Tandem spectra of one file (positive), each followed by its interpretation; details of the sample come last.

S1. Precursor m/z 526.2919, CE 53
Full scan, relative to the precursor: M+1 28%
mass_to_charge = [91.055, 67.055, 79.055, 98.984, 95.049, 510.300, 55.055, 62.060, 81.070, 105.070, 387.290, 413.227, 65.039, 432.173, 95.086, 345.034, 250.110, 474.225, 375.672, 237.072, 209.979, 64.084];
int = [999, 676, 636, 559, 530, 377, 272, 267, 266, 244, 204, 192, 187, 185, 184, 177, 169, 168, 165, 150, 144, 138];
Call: Tentatively the lipid LPE 22:6 (C27H44NO7P, [M+H]+). This scan alone may not settle the call. Estimated probability 0.58. RT = 8.0 min

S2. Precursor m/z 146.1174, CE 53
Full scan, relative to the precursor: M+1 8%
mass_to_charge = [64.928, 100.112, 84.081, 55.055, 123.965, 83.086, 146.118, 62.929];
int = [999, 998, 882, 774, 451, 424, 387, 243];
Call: Peaks explained: 100.112 C6H14N+, 84.081 C5H10N+. Composition C7H16NO2+; not identified further. Likely class: Carboxylic acids and derivatives. Estimated probability 1.00. RT = 8.1 min

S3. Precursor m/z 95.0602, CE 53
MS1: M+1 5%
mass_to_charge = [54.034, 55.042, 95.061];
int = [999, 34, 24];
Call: Composition C5H7N2+; not identified further. Estimated probability 1.00. RT = 8.6 min

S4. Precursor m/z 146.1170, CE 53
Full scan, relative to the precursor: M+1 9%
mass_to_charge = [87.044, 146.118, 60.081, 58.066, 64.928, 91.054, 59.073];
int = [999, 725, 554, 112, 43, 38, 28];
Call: Fragment formulas: 87.044 C4H7O2+, 60.081 C3H10N+, 58.066 C3H8N+. Tentatively Deoxycarnitine, C[N+](C)(C)CCCC(=O)O (C7H16NO2, [M]+). Estimated probability 0.67. RT = 8.7 min.
Possible structures for C7H16NO2 [M]+ (probability): Deoxycarnitine, C[N+](C)(C)CCCC(=O)O: 0.67; Acetylcholine, CC(=O)OCC[N+](C)(C)C: 0.16; other: 0.17

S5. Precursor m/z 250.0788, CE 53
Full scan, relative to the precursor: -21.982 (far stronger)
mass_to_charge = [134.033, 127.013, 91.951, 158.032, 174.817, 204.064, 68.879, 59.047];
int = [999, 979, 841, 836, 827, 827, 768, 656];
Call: Ion C9H13N3NaO4+, likely [M+Na]+ of C9H13N3O4; structure open. Another ion of the same compound would help confirm this. Estimated probability 0.84. RT = 8.8 min

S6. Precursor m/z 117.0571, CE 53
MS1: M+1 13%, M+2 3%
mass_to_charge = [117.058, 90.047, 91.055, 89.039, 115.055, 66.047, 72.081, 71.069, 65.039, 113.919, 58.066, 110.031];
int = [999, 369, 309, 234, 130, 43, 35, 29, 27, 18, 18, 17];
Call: Mass differences fit HCN to 90.047. RT = 9.0 min

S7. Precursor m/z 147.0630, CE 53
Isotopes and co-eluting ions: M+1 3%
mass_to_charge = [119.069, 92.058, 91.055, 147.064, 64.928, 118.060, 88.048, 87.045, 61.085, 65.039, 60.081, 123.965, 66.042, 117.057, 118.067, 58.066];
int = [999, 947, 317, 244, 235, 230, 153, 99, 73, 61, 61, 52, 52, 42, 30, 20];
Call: Composition C9H8NO+; not identified further. The selected precursor is its M+1 isotope peak. RT = 9.0 min

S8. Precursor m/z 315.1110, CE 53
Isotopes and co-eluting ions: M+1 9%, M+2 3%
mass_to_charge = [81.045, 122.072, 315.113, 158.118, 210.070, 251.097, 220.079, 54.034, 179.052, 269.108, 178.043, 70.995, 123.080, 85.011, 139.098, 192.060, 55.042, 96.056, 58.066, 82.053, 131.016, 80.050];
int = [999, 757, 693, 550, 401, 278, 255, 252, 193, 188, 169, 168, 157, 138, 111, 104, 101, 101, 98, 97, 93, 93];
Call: Ranked ion formulas (unconfirmed): C12H19N4O4S+ (100% of fragment height). Top candidate: [M+H]+ of C12H18N4O4S. If C12H19N4O4S+: fragment formulas: 158.118 C8H16NO2+, 122.072 C6H8N3+, 81.045 C4H5N2+. Mass differences fit CH2O2 to 269.108, CH2O2 + H2O to 251.097. RT = 9.7 min

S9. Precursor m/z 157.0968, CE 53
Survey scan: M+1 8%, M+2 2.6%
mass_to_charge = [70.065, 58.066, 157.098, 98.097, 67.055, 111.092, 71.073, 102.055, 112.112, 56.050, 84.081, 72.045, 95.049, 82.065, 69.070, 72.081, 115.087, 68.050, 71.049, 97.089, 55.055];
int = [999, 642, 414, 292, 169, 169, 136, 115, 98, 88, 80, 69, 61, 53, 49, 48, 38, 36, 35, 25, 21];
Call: Composition C7H13N2O2+; not identified further. This scan alone may not settle the call. Estimated probability 0.93. RT = 9.8 min

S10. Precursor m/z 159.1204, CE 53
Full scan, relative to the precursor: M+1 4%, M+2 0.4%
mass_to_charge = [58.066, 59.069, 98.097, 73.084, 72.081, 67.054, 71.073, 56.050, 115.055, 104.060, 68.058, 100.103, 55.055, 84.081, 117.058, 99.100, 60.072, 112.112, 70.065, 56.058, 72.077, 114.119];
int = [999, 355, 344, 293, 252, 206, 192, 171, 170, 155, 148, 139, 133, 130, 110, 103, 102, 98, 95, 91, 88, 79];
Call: Best ion formula, uncertain: C8H16NO2+. The selected precursor is its M+1 isotope peak. Estimated probability 0.85. RT = 9.8 min

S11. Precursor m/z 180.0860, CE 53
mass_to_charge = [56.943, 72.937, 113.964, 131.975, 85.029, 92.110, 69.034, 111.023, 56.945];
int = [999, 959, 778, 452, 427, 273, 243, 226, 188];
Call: Likely inorganic or metal-containing ion. This scan alone may not settle the call. Estimated probability 0.78. RT = 10.1 min

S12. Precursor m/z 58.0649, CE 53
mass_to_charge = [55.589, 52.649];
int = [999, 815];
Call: Best ion formula, uncertain: C3H8N+. May be an in-source fragment. Some main peaks are unassigned, so the spectrum may be mixed. RT = 10.2 min

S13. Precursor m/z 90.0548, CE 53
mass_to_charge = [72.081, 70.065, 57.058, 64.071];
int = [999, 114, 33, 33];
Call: Composition C3H8NO2+; not identified further. Some main peaks are unassigned, so the spectrum may be mixed. RT = 10.5 min

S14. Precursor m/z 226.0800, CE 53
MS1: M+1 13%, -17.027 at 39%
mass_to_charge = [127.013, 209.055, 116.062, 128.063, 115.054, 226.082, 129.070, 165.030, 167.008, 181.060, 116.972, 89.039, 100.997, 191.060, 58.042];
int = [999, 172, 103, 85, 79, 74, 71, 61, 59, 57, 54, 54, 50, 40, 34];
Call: Best ion formula, uncertain: C12H15ClNO+. The selected precursor is its M+2 isotope peak. RT = 10.5 min

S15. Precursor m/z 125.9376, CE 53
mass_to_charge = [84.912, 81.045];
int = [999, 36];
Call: Likely inorganic or metal-containing ion. Estimated probability 0.65. RT = 10.6 min

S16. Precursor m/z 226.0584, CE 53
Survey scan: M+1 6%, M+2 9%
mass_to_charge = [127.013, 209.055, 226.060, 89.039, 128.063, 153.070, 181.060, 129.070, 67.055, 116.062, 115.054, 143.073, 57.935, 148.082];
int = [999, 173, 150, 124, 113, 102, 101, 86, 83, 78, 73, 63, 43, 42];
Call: Composition C7H13KN3O3+; not identified further. Another ion of the same compound would help confirm this. RT = 11.1 min

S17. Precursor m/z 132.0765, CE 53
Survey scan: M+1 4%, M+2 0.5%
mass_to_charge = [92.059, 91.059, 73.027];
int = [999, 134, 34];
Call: Composition C4H10N3O2+; not identified further. This scan alone may not settle the call. RT = 11.4 min

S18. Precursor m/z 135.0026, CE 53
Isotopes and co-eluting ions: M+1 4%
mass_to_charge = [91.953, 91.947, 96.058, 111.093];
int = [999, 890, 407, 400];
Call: Likely inorganic or metal-containing ion. Estimated probability 0.65. RT = 11.6 min

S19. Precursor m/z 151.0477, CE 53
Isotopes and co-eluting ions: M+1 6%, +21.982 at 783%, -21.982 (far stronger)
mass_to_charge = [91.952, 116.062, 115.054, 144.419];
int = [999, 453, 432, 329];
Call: Best ion formula, uncertain: C5H8N2NaO2+. Another ion of the same compound would help confirm this. Some main peaks are unassigned, so the spectrum may be mixed. RT = 11.8 min

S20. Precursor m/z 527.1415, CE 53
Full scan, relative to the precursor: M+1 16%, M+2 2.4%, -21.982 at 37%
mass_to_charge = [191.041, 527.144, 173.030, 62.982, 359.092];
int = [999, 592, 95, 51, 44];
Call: Ranked ion formulas (unconfirmed): C27H24N2NaO8+ (88% of fragment height). Top candidate: [M+Na]+ of C27H24N2O8. If C27H24N2NaO8+: assigned ions: 359.092 C22H15O5+, 173.030 C3H9O8+. RT = 12.0 min

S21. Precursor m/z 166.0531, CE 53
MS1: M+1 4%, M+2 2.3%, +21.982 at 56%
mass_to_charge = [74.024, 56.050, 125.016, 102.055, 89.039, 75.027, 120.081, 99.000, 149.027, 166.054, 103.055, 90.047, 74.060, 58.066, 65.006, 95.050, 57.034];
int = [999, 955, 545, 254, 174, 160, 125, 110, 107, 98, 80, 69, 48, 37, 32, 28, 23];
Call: Fragment formulas: 149.027 C5H9O3S+, 102.055 C4H8NO2+, 74.024 C2H4NO2+, 56.050 C3H6N+. Likely Methionine sulfoxide, C[S+]([O-])CCC(N)C(=O)O (C5H11NO3S, [M+H]+). Likely class: Carboxylic acids and derivatives. Estimated probability 0.83. RT = 12.0 min.
Possible structures for C5H11NO3S [M+H]+ (probability): Methionine sulfoxide, C[S+]([O-])CCC(N)C(=O)O: 0.83; other: 0.17

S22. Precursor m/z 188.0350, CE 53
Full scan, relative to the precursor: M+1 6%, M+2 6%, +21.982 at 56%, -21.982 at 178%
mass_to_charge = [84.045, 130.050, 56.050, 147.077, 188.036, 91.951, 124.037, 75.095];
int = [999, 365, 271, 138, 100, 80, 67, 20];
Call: Peaks explained: 130.050 C5H8NO3+, 124.037 C4H7NNaO2+, 84.045 C4H6NO+, 56.050 C3H6N+. Likely Methionine sulfoxide, C[S+]([O-])CCC(N)C(=O)O (C5H11NO3S, [M+Na]+). Estimated probability 0.77. RT = 12.1 min.
Possible structures for C5H11NO3S [M+Na]+ (probability): Methionine sulfoxide, C[S+]([O-])CCC(N)C(=O)O: 0.77; other: 0.23

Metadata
Sample origin: Rattus norvegicus
Instrument: Thermo Q Exactive Orbitrap
Study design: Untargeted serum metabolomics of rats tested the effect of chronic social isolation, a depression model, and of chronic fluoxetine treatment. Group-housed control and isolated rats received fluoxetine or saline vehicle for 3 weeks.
Treatment: vehicle (saline)
Material: serum
Health: control (group housed)
Time: 3 weeks treatment
Sample: chromatography: HILIC; SeQuant ZIC-HILIC (150 x 2.1mm,5um)
Project: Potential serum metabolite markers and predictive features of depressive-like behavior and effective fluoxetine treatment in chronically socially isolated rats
